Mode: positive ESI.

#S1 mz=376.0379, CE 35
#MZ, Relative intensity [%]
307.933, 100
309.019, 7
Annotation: Composition C15H17Cl3N3O2+; not identified further. This scan alone may not settle the call. Some main peaks are unassigned, so the spectrum may be mixed. RT 50.7 min.

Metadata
Source given for the study: Cucurbita maxima
Instrument: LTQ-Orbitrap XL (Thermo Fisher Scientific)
Sample: organism: Cucurbita maxima; treatment: raw; isolate: KDRI2022_SE67_CM0001; tissue: fruit
Project: LC-MS analysis of boiled squash
Accession: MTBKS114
